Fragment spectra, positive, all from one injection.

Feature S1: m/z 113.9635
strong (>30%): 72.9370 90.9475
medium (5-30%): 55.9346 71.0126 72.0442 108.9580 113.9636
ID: Likely inorganic or metal-containing ion. Confidence 0.80. RT = 4.5 min

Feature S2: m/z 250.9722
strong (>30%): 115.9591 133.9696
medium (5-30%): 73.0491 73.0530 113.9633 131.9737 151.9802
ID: Likely inorganic or metal-containing ion. Confidence 0.80. RT = 4.8 min

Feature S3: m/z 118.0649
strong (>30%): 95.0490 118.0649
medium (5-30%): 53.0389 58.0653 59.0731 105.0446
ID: Tentative composition C8H8N+. RT = 4.8 min

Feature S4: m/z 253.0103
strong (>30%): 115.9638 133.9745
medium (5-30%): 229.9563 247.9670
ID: Likely inorganic or metal-containing ion. Confidence 0.80. RT = 4.8 min

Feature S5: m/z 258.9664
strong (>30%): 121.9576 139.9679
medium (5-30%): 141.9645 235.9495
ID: Likely inorganic or metal-containing ion. Confidence 0.80. RT = 4.9 min

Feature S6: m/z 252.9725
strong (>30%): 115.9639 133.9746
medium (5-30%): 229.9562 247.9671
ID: Likely inorganic or metal-containing ion. Confidence 0.80. RT = 4.9 min

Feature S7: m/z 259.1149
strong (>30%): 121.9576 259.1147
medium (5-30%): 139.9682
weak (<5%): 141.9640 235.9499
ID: Likely inorganic or metal-containing ion. Confidence 0.80. RT = 4.9 min

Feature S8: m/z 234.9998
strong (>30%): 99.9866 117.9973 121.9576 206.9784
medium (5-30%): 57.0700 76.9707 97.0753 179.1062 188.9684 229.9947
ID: Likely inorganic or metal-containing ion. Confidence 0.80. RT = 4.9 min

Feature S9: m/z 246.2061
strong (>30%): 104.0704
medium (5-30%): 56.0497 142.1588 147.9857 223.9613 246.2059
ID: Candidate ion formulas, none certain: C13H28NO3+ (62% of fragment height). The first would be C13H27NO3 as [M+H]+. Assuming C13H28NO3+: main product ions: 142.1588 C9H20N+, 104.0704 C4H10NO2+, 56.0497 C3H6N+. RT = 5.0 min

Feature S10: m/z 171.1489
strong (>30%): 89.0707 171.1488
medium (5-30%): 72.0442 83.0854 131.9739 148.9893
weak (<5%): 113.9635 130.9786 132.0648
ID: Tentative composition C9H19N2O+. The call may need more than this one scan. Confidence 0.77. RT = 5.0 min.
Possible structures for C9H18N2O [M+H]+ (probability): 3-Cyclohexyl-1,1-dimethylurea, CN(C)C(=O)NC1CCCCC1 17%; not listed 83%
Peak formulas, by exact mass: 171.1488 = precursor; 89.0707 = C3H9N2O+ (C6H10 lost); 83.0854 = C6H11+ (C3H8N2O lost); 72.0442 = C3H6NO+ (C6H13N lost)

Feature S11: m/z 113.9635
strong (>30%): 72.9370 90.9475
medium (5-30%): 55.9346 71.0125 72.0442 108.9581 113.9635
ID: Likely inorganic or metal-containing ion. Confidence 0.80. RT = 5.3 min

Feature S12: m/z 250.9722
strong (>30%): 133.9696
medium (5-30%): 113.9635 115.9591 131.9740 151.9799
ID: Likely inorganic or metal-containing ion. Confidence 0.80. RT = 5.3 min

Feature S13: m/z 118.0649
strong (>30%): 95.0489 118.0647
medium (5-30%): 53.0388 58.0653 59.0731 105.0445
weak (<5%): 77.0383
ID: Tentative composition C8H8N+. RT = 5.3 min

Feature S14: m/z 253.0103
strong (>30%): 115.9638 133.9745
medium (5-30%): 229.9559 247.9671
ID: Likely inorganic or metal-containing ion. Confidence 0.80. RT = 5.4 min

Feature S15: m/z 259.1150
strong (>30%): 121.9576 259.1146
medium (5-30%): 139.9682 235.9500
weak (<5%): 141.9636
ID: Likely inorganic or metal-containing ion. Confidence 0.80. RT = 5.5 min

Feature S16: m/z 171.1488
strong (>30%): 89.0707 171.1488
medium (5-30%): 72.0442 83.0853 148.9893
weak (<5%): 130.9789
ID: C9H19N2O+; most likely C9H18N2O as [M+H]+. No structure assigned. Confidence 0.88. RT = 5.7 min.
Possible structures for C9H18N2O [M+H]+ (probability): 3-Cyclohexyl-1,1-dimethylurea, CN(C)C(=O)NC1CCCCC1 16%; not listed 84%
Peak formulas, by exact mass: 171.1488 = precursor; 89.0707 = C3H9N2O+ (C6H10 lost); 83.0853 = C6H11+ (C3H8N2O lost); 72.0442 = C3H6NO+ (C6H13N lost)

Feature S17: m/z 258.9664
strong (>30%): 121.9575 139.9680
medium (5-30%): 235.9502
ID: Likely inorganic or metal-containing ion. Confidence 0.80. RT = 5.9 min

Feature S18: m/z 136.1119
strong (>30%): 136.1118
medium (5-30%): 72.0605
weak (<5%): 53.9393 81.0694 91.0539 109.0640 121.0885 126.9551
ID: Tentative composition C9H14N+. RT = 5.9 min

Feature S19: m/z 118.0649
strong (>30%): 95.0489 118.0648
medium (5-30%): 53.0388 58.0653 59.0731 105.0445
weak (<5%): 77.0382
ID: Tentative composition C8H8N+. RT = 6.0 min

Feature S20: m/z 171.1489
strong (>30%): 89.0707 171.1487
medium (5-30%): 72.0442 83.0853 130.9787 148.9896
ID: C9H19N2O+; most likely C9H18N2O as [M+H]+. No structure assigned. Confidence 0.89. RT = 6.0 min.
Possible structures for C9H18N2O [M+H]+ (probability): 3-Cyclohexyl-1,1-dimethylurea, CN(C)C(=O)NC1CCCCC1 16%; not listed 84%
Peak formulas, by exact mass: 171.1487 = precursor; 89.0707 = C3H9N2O+ (C6H10 lost); 83.0853 = C6H11+ (C3H8N2O lost); 72.0442 = C3H6NO+ (C6H13N lost)

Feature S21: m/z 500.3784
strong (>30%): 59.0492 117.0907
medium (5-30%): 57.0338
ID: Likely PPG (8), CC(O)COC(C)COC(C)COC(C)COC(C)COC(C)COC(C)COC(C)CO (C24H50O9, [M+NH4]+). Class: Organooxygen compounds. Confidence 0.71. RT = 6.1 min.
Possible structures for C24H50O9 [M+NH4]+ (probability): PPG (8), CC(O)COC(C)COC(C)COC(C)COC(C)COC(C)COC(C)COC(C)CO 71%; CC(O)COC(C)COC(C)COC(C)COCC(C)OCC(C)OCC(C)OCC(C)O 6%; not listed 23%
Peak formulas, by exact mass: 117.0907 = C6H13O2+; 59.0492 = C3H7O+; 57.0338 = C3H5O+

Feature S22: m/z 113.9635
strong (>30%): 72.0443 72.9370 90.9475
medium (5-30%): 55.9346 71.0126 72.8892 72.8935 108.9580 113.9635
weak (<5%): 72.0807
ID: Likely inorganic or metal-containing ion. Confidence 0.80. RT = 6.1 min

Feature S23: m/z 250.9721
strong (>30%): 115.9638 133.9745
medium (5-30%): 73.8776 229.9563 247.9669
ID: Likely inorganic or metal-containing ion. Confidence 0.80. RT = 6.2 min

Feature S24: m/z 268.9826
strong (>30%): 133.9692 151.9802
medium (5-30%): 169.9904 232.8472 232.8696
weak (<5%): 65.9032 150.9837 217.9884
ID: Likely inorganic or metal-containing ion. Confidence 0.80. RT = 6.2 min

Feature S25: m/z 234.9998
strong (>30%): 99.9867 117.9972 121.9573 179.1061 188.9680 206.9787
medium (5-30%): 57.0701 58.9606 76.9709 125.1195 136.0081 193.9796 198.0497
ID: Likely inorganic or metal-containing ion. Confidence 0.80. RT = 6.3 min

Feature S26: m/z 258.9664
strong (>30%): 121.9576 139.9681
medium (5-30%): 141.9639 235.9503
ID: Likely inorganic or metal-containing ion. Confidence 0.80. RT = 6.4 min

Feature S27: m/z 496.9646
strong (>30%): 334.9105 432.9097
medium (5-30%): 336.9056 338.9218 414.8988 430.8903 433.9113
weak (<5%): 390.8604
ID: Likely inorganic or metal-containing ion. Confidence 0.80. RT = 6.4 min

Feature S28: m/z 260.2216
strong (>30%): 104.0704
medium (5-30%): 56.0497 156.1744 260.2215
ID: Tentative composition C14H30NO3+. Confidence 0.54. RT = 6.6 min.
Possible structures for C14H29NO3 [M+H]+ (probability): [4-(hydroxymethyl)-2-nonyl-1,3-oxazolidin-4-yl]methanol, CCCCCCCCCC1NC(CO)(CO)CO1 13%; CCCCCC(CCC)C1NC(CO)(CO)CO1 5%; not listed 82%
Peak formulas, by exact mass: 260.2215 = precursor; 156.1744 = C10H22N+; 104.0704 = C4H10NO2+; 56.0497 = C3H6N+

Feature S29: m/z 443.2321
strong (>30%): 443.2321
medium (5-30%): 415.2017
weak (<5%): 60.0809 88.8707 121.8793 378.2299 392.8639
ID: Tentative composition C28H31N2O3+. RT = 6.6 min

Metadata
Organism or sample type: Staphylococcus aureus
Acquired on: Q Exactive Plus
Strain: SA113
Material: purified lipoprotein Lpl1 tryptic digest
Extract: trypsin digest in MeOH/H2O 1:1
Data set: Staphylococcus aureus lipopeptides
